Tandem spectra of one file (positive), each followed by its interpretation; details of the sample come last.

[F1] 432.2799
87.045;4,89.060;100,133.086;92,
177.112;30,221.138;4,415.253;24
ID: [M+NH4]+ of C18H38O10, probably Nonaethylene glycol, OCCOCCOCCOCCOCCOCCOCCOCCOCCO. (p = 0.88). Eluted at 3.9 min.
Annotated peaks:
- 87.045: C4H7O2+
- 89.060: C4H9O2+ (piece *CCOCCO)
- 133.086: C6H13O3+ (piece *CCOCCOCCO)
- 177.112: C8H17O4+ (piece *CCOCCOCCOCCO)
- 221.138: C10H21O5+ (piece *CCOCCOCCOCCOCCO)
- 415.253: C18H39O10+
Ranked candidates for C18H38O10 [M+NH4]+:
- Nonaethylene glycol, OCCOCCOCCOCCOCCOCCOCCOCCOCCO (88%)
- none of these (12%)

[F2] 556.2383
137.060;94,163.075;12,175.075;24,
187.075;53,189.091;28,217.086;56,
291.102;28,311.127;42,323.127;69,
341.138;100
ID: Ion formula C26H38NO12+; adduct and structure open. Class: Lignan glycosides. (p = 1.00). Eluted at 3.9 min.
Annotated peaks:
- 137.060: C8H9O2+
- 163.075: C10H11O2+
- 175.075: C11H11O2+
- 187.075: C12H11O2+
- 189.091: C12H13O2+
- 217.086: C13H13O3+
- 291.102: C19H15O3+

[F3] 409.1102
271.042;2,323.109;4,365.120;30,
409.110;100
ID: Tentatively O=C(O)CC(=O)OCC1OC(OCCc2ccc(O)cc2)C(O)C(O)C1O or a related isomer (C17H22O10, [M+Na]+). (p = 0.52). Eluted at 3.9 min.
Annotated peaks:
- 271.042: C9H12NaO8+
- 323.109: C14H20NaO7+
- 365.120: C16H22NaO8+
- 409.110: C17H22NaO10+ precursor
Ranked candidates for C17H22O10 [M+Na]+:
- O=C(O)CC(=O)OCC1OC(OCCc2ccc(O)cc2)C(O)C(O)C1O (40%)
- O=C(O)CC(=O)OCC1OC(Oc2ccc(CCO)cc2)C(O)C(O)C1O (in silico) (5%)
- none of these (55%)

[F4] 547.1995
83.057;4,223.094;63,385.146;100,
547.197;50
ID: Likely formula C22H36O14 ([M+Na]+, ion C22H36NaO14+). (p = 0.71). Eluted at 3.9 min.
Annotated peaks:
- 223.094: C10H16NaO4+
- 385.146: C16H26NaO9+
- 547.197: C22H36NaO14+ precursor

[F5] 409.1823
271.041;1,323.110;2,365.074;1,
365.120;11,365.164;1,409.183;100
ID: Tentative composition C19H30NaO8+. A better scan would help confirm this. (p = 0.76). Eluted at 3.9 min.
Annotated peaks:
- 323.110: C14H20NaO7+
- 365.120: C16H22NaO8+
- 409.183: C19H30NaO8+ precursor

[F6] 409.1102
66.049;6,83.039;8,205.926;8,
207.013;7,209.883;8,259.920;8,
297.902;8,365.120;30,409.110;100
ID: Ion formula C17H22NaO10+; adduct and structure open. A better scan would help confirm this. Eluted at 4.0 min.

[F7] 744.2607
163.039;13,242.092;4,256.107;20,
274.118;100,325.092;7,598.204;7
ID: Formula candidates: C35H42N3O15+, score 0.28. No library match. Eluted at 4.0 min.

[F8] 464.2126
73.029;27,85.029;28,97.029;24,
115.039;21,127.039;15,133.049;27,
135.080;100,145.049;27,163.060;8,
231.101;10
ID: Tentatively COc1ccc(CCOC2OC(COC3OC(CO)C(O)C3O)C(O)C(O)C2O)cc1 or a related isomer (C20H30O11, [M+NH4]+). Class: Organooxygen compounds. (p = 0.51). Eluted at 4.2 min.
Annotated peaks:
- 73.029: C3H5O2+
- 85.029: C4H5O2+
- 97.029: C5H5O2+
- 115.039: C5H7O3+
- 127.039: C6H7O3+
- 133.049: C5H9O4+
- 135.080: C9H11O+
- 145.049: C6H9O4+
- 163.060: C6H11O5+
- 231.101: C14H15O3+
Ranked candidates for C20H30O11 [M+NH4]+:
- COc1ccc(CCOC2OC(COC3OC(CO)C(O)C3O)C(O)C(O)C2O)cc1 (36%)
- COc1ccc(CCOC2OC(COC3OCC(O)C(O)C3O)C(O)C(O)C2O)cc1 (4%)
- none of these (60%)

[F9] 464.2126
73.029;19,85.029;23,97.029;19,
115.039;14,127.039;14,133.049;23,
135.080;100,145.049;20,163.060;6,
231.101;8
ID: Tentatively COc1ccc(CCOC2OC(COC3OC(CO)C(O)C3O)C(O)C(O)C2O)cc1 or a related isomer (C20H30O11, [M+NH4]+). Class: Organooxygen compounds. (p = 0.51). Eluted at 4.2 min.
Annotated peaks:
- 73.029: C3H5O2+
- 85.029: C4H5O2+
- 97.029: C5H5O2+
- 115.039: C5H7O3+
- 127.039: C6H7O3+
- 133.049: C5H9O4+
- 135.080: C9H11O+
- 145.049: C6H9O4+
- 163.060: C6H11O5+
- 231.101: C14H15O3+
Ranked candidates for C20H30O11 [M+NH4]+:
- COc1ccc(CCOC2OC(COC3OC(CO)C(O)C3O)C(O)C(O)C2O)cc1 (36%)
- COc1ccc(CCOC2OC(COC3OCC(O)C(O)C3O)C(O)C(O)C2O)cc1 (4%)
- none of these (60%)

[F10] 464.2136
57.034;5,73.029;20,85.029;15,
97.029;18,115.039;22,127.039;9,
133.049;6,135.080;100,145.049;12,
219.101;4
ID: Tentatively COc1ccc(CCOC2OC(COC3OC(CO)C(O)C3O)C(O)C(O)C2O)cc1 or a related isomer (C20H30O11, [M+NH4]+). Class: Organooxygen compounds. (p = 0.51). Eluted at 4.2 min.
Annotated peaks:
- 57.034: C3H5O+
- 73.029: C3H5O2+
- 85.029: C4H5O2+
- 97.029: C5H5O2+
- 115.039: C5H7O3+
- 127.039: C6H7O3+
- 133.049: C5H9O4+
- 135.080: C9H11O+
- 145.049: C6H9O4+
- 219.101: C13H15O3+
Ranked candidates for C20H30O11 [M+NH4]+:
- COc1ccc(CCOC2OC(COC3OC(CO)C(O)C3O)C(O)C(O)C2O)cc1 (36%)
- COc1ccc(CCOC2OC(COC3OCC(O)C(O)C3O)C(O)C(O)C2O)cc1 (4%)
- none of these (60%)

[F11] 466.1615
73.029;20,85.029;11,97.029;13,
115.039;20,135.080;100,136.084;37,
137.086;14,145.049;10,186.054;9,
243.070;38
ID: Fragments with one fitting formula: 145.049 C6H9O4+, 135.080 C9H11O+, 115.039 C5H7O3+, 97.029 C5H5O2+, 85.029 C4H5O2+. No formula scored well. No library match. Eluted at 4.2 min.

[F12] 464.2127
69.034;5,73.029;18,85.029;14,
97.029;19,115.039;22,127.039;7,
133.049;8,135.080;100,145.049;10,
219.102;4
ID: Tentatively COc1ccc(CCOC2OC(COC3OC(CO)C(O)C3O)C(O)C(O)C2O)cc1 or a related isomer (C20H30O11, [M+NH4]+). Class: Organooxygen compounds. (p = 0.51). Eluted at 4.3 min.
Annotated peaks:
- 69.034: C4H5O+
- 73.029: C3H5O2+
- 85.029: C4H5O2+
- 97.029: C5H5O2+
- 115.039: C5H7O3+
- 127.039: C6H7O3+
- 133.049: C5H9O4+
- 135.080: C9H11O+
- 145.049: C6H9O4+
- 219.102: C13H15O3+
Ranked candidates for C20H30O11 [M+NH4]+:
- COc1ccc(CCOC2OC(COC3OC(CO)C(O)C3O)C(O)C(O)C2O)cc1 (36%)
- COc1ccc(CCOC2OC(COC3OCC(O)C(O)C3O)C(O)C(O)C2O)cc1 (4%)
- none of these (60%)

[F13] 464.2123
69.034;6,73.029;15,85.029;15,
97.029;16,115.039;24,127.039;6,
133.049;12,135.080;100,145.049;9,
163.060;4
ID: Tentatively COc1ccc(CCOC2OC(COC3OC(CO)C(O)C3O)C(O)C(O)C2O)cc1 or a related isomer (C20H30O11, [M+NH4]+). (p = 0.51). Eluted at 4.3 min.
Annotated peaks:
- 69.034: C4H5O+
- 73.029: C3H5O2+
- 85.029: C4H5O2+
- 97.029: C5H5O2+
- 115.039: C5H7O3+
- 127.039: C6H7O3+
- 133.049: C5H9O4+
- 135.080: C9H11O+
- 145.049: C6H9O4+
- 163.060: C6H11O5+
Ranked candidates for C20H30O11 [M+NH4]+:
- COc1ccc(CCOC2OC(COC3OC(CO)C(O)C3O)C(O)C(O)C2O)cc1 (36%)
- COc1ccc(CCOC2OC(COC3OCC(O)C(O)C3O)C(O)C(O)C2O)cc1 (4%)
- none of these (60%)

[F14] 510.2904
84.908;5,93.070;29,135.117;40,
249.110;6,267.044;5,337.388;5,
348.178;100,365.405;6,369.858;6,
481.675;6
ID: Tentative composition C23H44NO11+. This ion alone may not settle the call. (p = 0.60). Eluted at 4.3 min.
Annotated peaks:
- 93.070: C7H9+
- 135.117: C10H15+

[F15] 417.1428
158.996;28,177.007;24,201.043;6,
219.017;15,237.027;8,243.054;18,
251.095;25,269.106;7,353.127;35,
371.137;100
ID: Likely metal adduct ion. (p = 0.61). Eluted at 4.4 min.

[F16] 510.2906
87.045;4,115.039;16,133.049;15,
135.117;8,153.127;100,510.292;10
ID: Tentative composition C23H44NO11+. (p = 0.61). Eluted at 4.5 min.
Annotated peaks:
- 87.045: C4H7O2+
- 115.039: C5H7O3+
- 133.049: C5H9O4+
- 135.117: C10H15+
- 153.127: C10H17O+
- 510.292: C23H44NO11+ precursor

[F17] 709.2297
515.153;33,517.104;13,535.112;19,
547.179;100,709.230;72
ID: [M+Na]+ of C31H42O17; probably Nuezhenide, CC=C1C(OC2OC(CO)C(O)C(O)C2O)OC=C(C(=O)OC)C1CC(=O)OCC1OC(OCCc2ccc(O)cc2)C(O)C(O)C1O or a near isomer. (p = 0.80). Eluted at 4.5 min.
Annotated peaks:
- 515.153: C24H28NaO11+
- 547.179: C25H32NaO12+
- 709.230: C31H42NaO17+ precursor
Ranked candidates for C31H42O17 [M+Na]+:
- Nuezhenide, CC=C1C(OC2OC(CO)C(O)C(O)C2O)OC=C(C(=O)OC)C1CC(=O)OCC1OC(OCCc2ccc(O)cc2)C(O)C(O)C1O (44%)
- CC=C1C(OC2OC(CO)C(O)C(O)C2O)OC=C(C(=O)OC)C1CC(=O)OC1C(CO)OC(OCCc2ccc(O)cc2)C(O)C1O (4%)
- CC=C1C(OC2OC(CO)C(O)C(O)C2O)OC=C(C(=O)OC)C1CC(=O)OC1C(OCCc2ccc(O)cc2)OC(CO)C(O)C1O (3%)
- none of these (49%)

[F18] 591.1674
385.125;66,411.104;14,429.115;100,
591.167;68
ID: Likely formula C26H32O14 ([M+Na]+, ion C26H32NaO14+). (p = 0.74). Eluted at 4.7 min.
Annotated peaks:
- 385.125: C19H22NaO7+
- 411.104: C20H20NaO8+
- 429.115: C20H22NaO9+
- 591.167: C26H32NaO14+ precursor

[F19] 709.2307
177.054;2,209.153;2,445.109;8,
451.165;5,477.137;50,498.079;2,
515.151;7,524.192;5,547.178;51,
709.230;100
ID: Tentatively CC=C1C(OC2OC(CO)C(O)C(O)C2O)OC=C(C(=O)OC)C1CC(=O)OC1C(CO)OC(OCCc2ccc(O)cc2)C(O)C1O or a related isomer (C31H42O17, [M+Na]+). (p = 0.51). Eluted at 4.7 min.
Annotated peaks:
- 177.054: C10H9O3+
- 209.153: C13H21O2+
- 445.109: C20H22NaO10+
- 451.165: C15H31O15+
- 477.137: C21H26NaO11+
- 515.151: C24H28NaO11+
- 547.178: C25H32NaO12+
- 709.230: C31H42NaO17+ precursor

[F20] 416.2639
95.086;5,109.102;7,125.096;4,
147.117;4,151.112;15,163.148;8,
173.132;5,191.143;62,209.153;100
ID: Likely formula C21H34O7 ([M+NH4]+, ion C21H38NO7+). (p = 0.86). Eluted at 4.7 min.
Annotated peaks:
- 95.086: C7H11+
- 109.102: C8H13+
- 125.096: C8H13O+
- 147.117: C11H15+
- 151.112: C10H15O+
- 163.148: C12H19+
- 173.132: C13H17+
- 191.143: C13H19O+
- 209.153: C13H21O2+

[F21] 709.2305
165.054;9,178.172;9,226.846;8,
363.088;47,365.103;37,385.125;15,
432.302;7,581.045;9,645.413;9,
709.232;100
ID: Likely formula C31H42O17 ([M+Na]+, ion C31H42NaO17+). Eluted at 4.9 min.

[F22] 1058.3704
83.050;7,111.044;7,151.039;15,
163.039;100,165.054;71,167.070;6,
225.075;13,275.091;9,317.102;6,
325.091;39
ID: Fragments with one fitting formula: 151.039 C8H7O3+, 111.044 C6H7O2+. No formula scored well. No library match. Eluted at 5.0 min.

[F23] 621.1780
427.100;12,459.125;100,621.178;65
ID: Tentatively 10-Acetoxyoleuropein, COC(=O)C1=COC(OC2OC(CO)C(O)C(O)C2O)C(=CCOC(C)=O)C1CC(=O)OCCc1ccc(O)c(O)c1 or a related isomer (C27H34O15, [M+Na]+). Class: Prenol lipids. (p = 0.60). Eluted at 5.0 min.
Annotated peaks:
- 427.100: C20H20NaO9+
- 459.125: C21H24NaO10+
- 621.178: C27H34NaO15+ precursor
Ranked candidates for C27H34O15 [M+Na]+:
- 10-Acetoxyoleuropein, COC(=O)C1=COC(OC2OC(CO)C(O)C(O)C2O)C(=CCOC(C)=O)C1CC(=O)OCCc1ccc(O)c(O)c1 (60%)
- none of these (40%)

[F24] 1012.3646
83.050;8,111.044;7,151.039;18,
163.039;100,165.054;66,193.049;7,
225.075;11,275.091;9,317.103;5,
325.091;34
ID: Likely formula C46H58O24 ([M+NH4]+, ion C46H62NO24+). (p = 0.90). Eluted at 5.1 min.
Annotated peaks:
- 83.050: C5H7O+
- 111.044: C6H7O2+
- 151.039: C8H7O3+
- 163.039: C9H7O3+
- 165.054: C9H9O3+
- 193.049: C10H9O4+
- 225.075: C11H13O5+
- 275.091: C15H15O5+
- 317.103: C17H17O6+
- 325.091: C15H17O8+

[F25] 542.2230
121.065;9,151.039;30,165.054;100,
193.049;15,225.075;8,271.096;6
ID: Tentatively Ligstroside, CC=C1C(OC2OC(CO)C(O)C(O)C2O)OC=C(C(=O)OC)C1CC(=O)OCCc1ccc(O)cc1 or a related isomer (C25H32O12, [M+NH4]+). Class: Prenol lipids. (p = 0.52). Eluted at 5.1 min.
Annotated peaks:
- 121.065: C8H9O+
- 151.039: C8H7O3+
- 165.054: C9H9O3+
- 193.049: C10H9O4+
- 225.075: C11H13O5+
- 271.096: C16H15O4+
Ranked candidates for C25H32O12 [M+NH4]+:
- Ligstroside, CC=C1C(OC2OC(CO)C(O)C(O)C2O)OC=C(C(=O)OC)C1CC(=O)OCCc1ccc(O)cc1 (24%)
- CC=C1C(OC2OC(CO)C(O)C(O)C2O)OC=C(C(=O)OC)C1CC(=O)Oc1ccc(CCO)cc1 (9%)
- none of these (67%)

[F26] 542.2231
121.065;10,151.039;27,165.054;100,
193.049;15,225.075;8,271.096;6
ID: Tentatively Ligstroside, CC=C1C(OC2OC(CO)C(O)C(O)C2O)OC=C(C(=O)OC)C1CC(=O)OCCc1ccc(O)cc1 or a related isomer (C25H32O12, [M+NH4]+). (p = 0.52). Eluted at 5.1 min.
Annotated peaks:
- 121.065: C8H9O+
- 151.039: C8H7O3+
- 165.054: C9H9O3+
- 193.049: C10H9O4+
- 225.075: C11H13O5+
- 271.096: C16H15O4+
Ranked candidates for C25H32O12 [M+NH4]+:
- Ligstroside, CC=C1C(OC2OC(CO)C(O)C(O)C2O)OC=C(C(=O)OC)C1CC(=O)OCCc1ccc(O)cc1 (24%)
- CC=C1C(OC2OC(CO)C(O)C(O)C2O)OC=C(C(=O)OC)C1CC(=O)Oc1ccc(CCO)cc1 (9%)
- none of these (67%)

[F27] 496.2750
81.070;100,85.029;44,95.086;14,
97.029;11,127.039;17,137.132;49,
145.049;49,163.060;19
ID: Tentatively Jasminoside N, CC(C)=CCCC(C)=CCOC1OC(COC2OC(CO)C(O)C(O)C2O)C(O)C(O)C1O or a related isomer (C22H38O11, [M+NH4]+). Class: Prenol lipids. (p = 0.51). Eluted at 5.3 min.
Annotated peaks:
- 81.070: C6H9+
- 85.029: C4H5O2+
- 95.086: C7H11+
- 97.029: C5H5O2+
- 127.039: C6H7O3+
- 137.132: C10H17+
- 145.049: C6H9O4+
- 163.060: C6H11O5+
Ranked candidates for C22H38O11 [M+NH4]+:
- Jasminoside N, CC(C)=CCCC(C)=CCOC1OC(COC2OC(CO)C(O)C(O)C2O)C(O)C(O)C1O (12%)
- C=CC(C)(CCC=C(C)C)OC1OC(CO)C(OC2OC(CO)C(O)C(O)C2O)C(O)C1O (9%)
- CC(C)=CCCC(C)=CCOC1OC(CO)C(OC2OC(CO)C(O)C(O)C2O)C(O)C1O (6%)
- C=CC(C)(CCC=C(C)C)OC1OC(COC2OC(CO)C(O)C(O)C2O)C(O)C(O)C1O (in silico) (3%)
- none of these (70%)

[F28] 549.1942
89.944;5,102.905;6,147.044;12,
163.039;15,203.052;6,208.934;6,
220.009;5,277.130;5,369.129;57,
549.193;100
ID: Ion formula C25H34NaO12+; adduct and structure open. Eluted at 5.3 min.

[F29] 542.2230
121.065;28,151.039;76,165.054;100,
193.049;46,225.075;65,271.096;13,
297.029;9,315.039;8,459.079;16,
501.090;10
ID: Tentatively Ligstroside, CC=C1C(OC2OC(CO)C(O)C(O)C2O)OC=C(C(=O)OC)C1CC(=O)OCCc1ccc(O)cc1 or a related isomer (C25H32O12, [M+NH4]+). Class: Prenol lipids. (p = 0.52). Eluted at 5.4 min.
Annotated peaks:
- 121.065: C8H9O+
- 151.039: C8H7O3+
- 165.054: C9H9O3+
- 193.049: C10H9O4+
- 225.075: C11H13O5+
- 271.096: C16H15O4+
Ranked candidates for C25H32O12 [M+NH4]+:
- Ligstroside, CC=C1C(OC2OC(CO)C(O)C(O)C2O)OC=C(C(=O)OC)C1CC(=O)OCCc1ccc(O)cc1 (24%)
- CC=C1C(OC2OC(CO)C(O)C(O)C2O)OC=C(C(=O)OC)C1CC(=O)Oc1ccc(CCO)cc1 (9%)
- none of these (67%)

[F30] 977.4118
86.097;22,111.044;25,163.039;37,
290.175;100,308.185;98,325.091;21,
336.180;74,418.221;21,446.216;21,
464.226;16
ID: Fragments with one fitting formula: 111.044 C6H7O2+, 86.097 C5H12N+. Possible markers: 86.097 (leucine or isoleucine immonium). No formula scored well. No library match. Eluted at 5.6 min.

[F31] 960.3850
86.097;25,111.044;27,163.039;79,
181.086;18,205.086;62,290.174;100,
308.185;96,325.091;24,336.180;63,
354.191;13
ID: Fragments with one fitting formula: 111.044 C6H7O2+, 86.097 C5H12N+. Possible markers: 86.097 (leucine or isoleucine immonium). No formula scored well. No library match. Eluted at 5.7 min.

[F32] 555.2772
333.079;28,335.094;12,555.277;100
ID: Likely formula C26H44O11 ([M+Na]+, ion C26H44NaO11+). Class: Prenol lipids. (p = 0.71). Eluted at 5.7 min.
Annotated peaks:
- 333.079: C11H18NaO10+
- 335.094: C11H20NaO10+
- 555.277: C26H44NaO11+ precursor

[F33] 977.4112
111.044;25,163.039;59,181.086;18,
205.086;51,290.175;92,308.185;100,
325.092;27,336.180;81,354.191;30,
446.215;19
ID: Fragments with one fitting formula: 111.044 C6H7O2+. No formula scored well. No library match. Eluted at 5.7 min.

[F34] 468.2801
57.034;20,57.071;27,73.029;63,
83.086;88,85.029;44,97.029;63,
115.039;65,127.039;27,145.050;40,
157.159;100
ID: Tentatively CC(C)=CCCC(C)CCOC1OC(COC2OCC(O)C(O)C2O)C(O)C(O)C1O or a related isomer (C21H38O10, [M+NH4]+). (p = 0.51). Eluted at 5.7 min.
Annotated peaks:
- 57.034: C3H5O+
- 57.071: C4H9+
- 73.029: C3H5O2+
- 83.086: C6H11+
- 85.029: C4H5O2+
- 97.029: C5H5O2+
- 115.039: C5H7O3+
- 127.039: C6H7O3+
- 145.050: C6H9O4+
- 157.159: C10H21O+
Ranked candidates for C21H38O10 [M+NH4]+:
- CC(C)=CCCC(C)CCOC1OC(COC2OCC(O)C(O)C2O)C(O)C(O)C1O (18%)
- none of these (82%)

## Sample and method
Species: Osmanthus fragrans
Acquired on: Orbitrap Fusion
Material: flower
Setting: botanical garden, adult live plants
Data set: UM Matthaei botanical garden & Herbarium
